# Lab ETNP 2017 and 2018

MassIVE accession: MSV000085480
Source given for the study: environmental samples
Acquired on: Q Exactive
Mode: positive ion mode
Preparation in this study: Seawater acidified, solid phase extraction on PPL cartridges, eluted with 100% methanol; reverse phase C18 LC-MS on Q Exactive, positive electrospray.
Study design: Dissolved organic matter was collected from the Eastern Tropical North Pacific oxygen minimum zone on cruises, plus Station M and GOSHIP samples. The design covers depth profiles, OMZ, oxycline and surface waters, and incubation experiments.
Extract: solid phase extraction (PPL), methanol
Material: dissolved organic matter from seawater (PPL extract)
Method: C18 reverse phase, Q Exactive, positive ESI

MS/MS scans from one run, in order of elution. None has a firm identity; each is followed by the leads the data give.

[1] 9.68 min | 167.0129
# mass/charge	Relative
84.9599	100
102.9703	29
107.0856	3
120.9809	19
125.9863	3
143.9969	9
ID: Likely inorganic or metal-containing ion. Estimated probability 0.80.

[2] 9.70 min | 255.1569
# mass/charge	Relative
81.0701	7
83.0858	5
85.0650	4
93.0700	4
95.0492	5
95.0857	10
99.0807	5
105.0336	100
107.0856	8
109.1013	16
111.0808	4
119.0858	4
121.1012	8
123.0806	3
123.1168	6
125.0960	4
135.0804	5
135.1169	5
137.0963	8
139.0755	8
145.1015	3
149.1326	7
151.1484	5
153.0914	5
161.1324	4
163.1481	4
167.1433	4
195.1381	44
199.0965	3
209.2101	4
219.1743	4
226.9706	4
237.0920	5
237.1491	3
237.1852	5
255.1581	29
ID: Ion formula probably C12H24NaO4+. This scan alone may not settle the call.

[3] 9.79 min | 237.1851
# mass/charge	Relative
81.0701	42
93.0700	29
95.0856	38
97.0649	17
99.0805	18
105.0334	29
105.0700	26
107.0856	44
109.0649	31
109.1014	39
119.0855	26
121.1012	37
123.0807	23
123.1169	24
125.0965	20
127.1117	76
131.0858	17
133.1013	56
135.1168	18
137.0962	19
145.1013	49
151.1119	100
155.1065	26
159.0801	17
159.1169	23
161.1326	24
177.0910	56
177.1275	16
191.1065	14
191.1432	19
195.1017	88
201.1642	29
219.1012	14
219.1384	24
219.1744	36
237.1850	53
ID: Losses from the precursor: H2O to 219.1744, 2 H2O to 201.1642, C2H6O to 191.1432. Fragment formulas: 151.1119 C10H15O+, 133.1013 C10H13+, 127.1117 C8H15O+. Likely formula C15H24O2 ([M+H]+, ion C15H25O2+). Estimated probability 0.76.

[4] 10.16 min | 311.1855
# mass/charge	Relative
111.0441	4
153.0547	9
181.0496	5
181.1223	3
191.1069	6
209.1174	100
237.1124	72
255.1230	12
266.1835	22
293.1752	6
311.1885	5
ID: Losses from the precursor: C4H8 to 255.1230. Peaks explained: 237.1124 C13H17O4+, 209.1174 C12H17O3+. Likely formula C17H26O5 ([M+H]+, ion C17H27O5+). Estimated probability 0.83.

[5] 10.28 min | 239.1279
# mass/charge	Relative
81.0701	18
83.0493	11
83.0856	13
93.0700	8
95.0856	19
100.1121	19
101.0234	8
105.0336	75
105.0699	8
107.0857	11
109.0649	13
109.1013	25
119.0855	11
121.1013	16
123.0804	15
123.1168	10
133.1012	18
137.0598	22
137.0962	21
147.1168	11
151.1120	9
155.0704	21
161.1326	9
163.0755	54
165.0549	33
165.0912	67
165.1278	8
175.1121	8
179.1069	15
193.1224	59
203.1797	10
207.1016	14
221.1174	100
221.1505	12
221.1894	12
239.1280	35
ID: Losses from the precursor: H2O to 221.1174, CH4O to 207.1016, CH2O2 to 193.1224, C2H4O2 to 179.1069. Likely formula C13H18O4 ([M+H]+, ion C13H19O4+). This scan alone may not settle the call. Estimated probability 0.85.

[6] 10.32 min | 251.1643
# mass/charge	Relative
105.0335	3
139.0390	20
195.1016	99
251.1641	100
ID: Losses from the precursor: C4H8 to 195.1016. Assigned ions: 195.1016 C11H15O3+, 139.0390 C7H7O3+. [M+H]+ of C15H22O3; best candidate, uncertain: 3,5-Di-Tert-Butyl-4-Hydroxybenzoic Acid, CC(C)(C)c1cc(C(=O)O)cc(C(C)(C)C)c1O. Class: Benzene and substituted derivatives. Estimated probability 0.57.
Structure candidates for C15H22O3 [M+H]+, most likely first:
3,5-Di-Tert-Butyl-4-Hydroxybenzoic Acid, CC(C)(C)c1cc(C(=O)O)cc(C(C)(C)C)c1O 57%
other 43%

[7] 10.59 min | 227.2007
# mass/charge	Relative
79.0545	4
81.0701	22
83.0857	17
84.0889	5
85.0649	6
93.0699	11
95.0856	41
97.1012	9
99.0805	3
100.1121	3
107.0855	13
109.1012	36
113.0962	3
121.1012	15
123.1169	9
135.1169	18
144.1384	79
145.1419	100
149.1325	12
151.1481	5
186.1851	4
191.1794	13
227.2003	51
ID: Losses from the precursor: 2 H2O to 191.1794. Likely formula C14H26O2 ([M+H]+, ion C14H27O2+).

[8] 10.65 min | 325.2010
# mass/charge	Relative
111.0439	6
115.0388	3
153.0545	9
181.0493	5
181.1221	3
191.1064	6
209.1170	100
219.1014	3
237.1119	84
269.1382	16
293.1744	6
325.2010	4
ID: Losses from the precursor: C4H8 to 269.1382. Likely formula C18H28O5 ([M+H]+, ion C18H29O5+). Estimated probability 0.84.

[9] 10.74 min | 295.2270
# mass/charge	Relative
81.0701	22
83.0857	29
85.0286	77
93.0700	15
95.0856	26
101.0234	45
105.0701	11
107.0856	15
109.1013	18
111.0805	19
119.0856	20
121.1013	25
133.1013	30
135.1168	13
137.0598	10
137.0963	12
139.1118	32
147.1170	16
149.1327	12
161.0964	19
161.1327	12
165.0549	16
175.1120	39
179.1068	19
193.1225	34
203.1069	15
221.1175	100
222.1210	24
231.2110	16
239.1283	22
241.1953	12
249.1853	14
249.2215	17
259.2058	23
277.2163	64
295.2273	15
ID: Losses from the precursor: H2O to 277.2163, 2 H2O to 259.2058, CH2O2 to 249.2215, CH2O2 + H2O to 231.2110. Composition C18H31O3+; not identified further. This scan alone may not settle the call. Estimated probability 0.97.

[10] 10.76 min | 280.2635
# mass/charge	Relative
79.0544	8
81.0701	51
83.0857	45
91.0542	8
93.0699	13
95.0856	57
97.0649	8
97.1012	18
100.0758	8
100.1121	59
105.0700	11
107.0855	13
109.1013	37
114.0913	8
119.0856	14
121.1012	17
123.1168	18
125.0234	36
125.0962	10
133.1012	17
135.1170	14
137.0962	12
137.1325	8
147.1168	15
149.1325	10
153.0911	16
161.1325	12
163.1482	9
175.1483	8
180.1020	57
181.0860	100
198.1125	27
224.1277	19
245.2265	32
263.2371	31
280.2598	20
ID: Losses from the precursor: NH3 to 263.2371, H2O + NH3 to 245.2265. Fragment formulas: 245.2265 C18H29+, 109.1013 C8H13+, 100.1121 C6H14N+, 95.0856 C7H11+, 83.0857 C6H11+, 81.0701 C6H9+. Ion formula probably C18H34NO+. Estimated probability 0.86.

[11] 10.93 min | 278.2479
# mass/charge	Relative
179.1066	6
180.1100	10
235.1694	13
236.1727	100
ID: Composition C18H32NO+; not identified further. This scan alone may not settle the call. Some main peaks are unassigned, so the spectrum may be mixed.

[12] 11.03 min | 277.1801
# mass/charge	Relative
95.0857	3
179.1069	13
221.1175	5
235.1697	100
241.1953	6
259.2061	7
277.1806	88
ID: Losses from the precursor: C2H2O to 235.1697. Main product ions: 235.1697 C15H23O2+, 221.1175 C13H17O3+, 179.1069 C11H15O2+. Likely formula C17H24O3 ([M+H]+, ion C17H25O3+). Estimated probability 0.82.

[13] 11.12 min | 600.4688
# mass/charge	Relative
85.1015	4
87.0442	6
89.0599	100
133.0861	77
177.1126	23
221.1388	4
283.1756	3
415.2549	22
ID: Fragments: 415.2549 C18H39O10+, 177.1126 C8H17O4+, 133.0861 C6H13O3+, 89.0599 C4H9O2+. Likely Polidocanol, CCCCCCCCCCCCOCCOCCOCCOCCOCCOCCOCCOCCOCCO or a close isomer (C30H62O10, [M+NH4]+). Class: Organooxygen compounds. Estimated probability 0.86.
Structure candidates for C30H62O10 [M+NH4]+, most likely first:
Polidocanol, CCCCCCCCCCCCOCCOCCOCCOCCOCCOCCOCCOCCOCCO 86%
other 14%

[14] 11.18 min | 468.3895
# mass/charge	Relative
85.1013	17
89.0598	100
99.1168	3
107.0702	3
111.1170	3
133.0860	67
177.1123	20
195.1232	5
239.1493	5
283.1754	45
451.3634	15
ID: Losses from the precursor: NH3 to 451.3634. Fragments: 283.1754 C12H27O7+, 85.1013 C6H13+. Likely formula C24H50O7 ([M+NH4]+, ion C24H54NO7+). Class: Organooxygen compounds. Estimated probability 0.84.
Structure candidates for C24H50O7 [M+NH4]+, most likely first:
Hexaethylene glycol monododecyl ether, CCCCCCCCCCCCOCCOCCOCCOCCOCCOCCO 38%
CCCCCCCCCCC(C)OCCOCCOCCOCCOCCOCCO (in silico) 5%
other 57%

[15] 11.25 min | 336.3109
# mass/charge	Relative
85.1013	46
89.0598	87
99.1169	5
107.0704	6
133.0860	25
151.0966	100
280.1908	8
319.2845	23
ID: Losses from the precursor: NH3 to 319.2845. Main product ions: 151.0966 C6H15O4+, 85.1013 C6H13+. Likely Triethylene Glycol Monododecyl Ether, CCCCCCCCCCCCOCCOCCOCCO or a close isomer (C18H38O4, [M+NH4]+). Class: Organooxygen compounds. Estimated probability 0.72.
Structure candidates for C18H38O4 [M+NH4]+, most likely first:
Triethylene Glycol Monododecyl Ether, CCCCCCCCCCCCOCCOCCOCCO 72%
2-[2-[2-(10-methylundecoxy)ethoxy]ethoxy]ethanol, CC(C)CCCCCCCCCOCCOCCOCCO 6%
2-[2-[2-(3-methylundecoxy)ethoxy]ethoxy]ethanol, CCCCCCCCC(C)CCOCCOCCOCCO 5%
2-[2-[2-(9-methylundecoxy)ethoxy]ethoxy]ethanol, CCC(C)CCCCCCCCOCCOCCOCCO 4%
2-[2-[2-(5-methylundecoxy)ethoxy]ethoxy]ethanol, CCCCCCC(C)CCCCOCCOCCOCCO 3%
other 10%
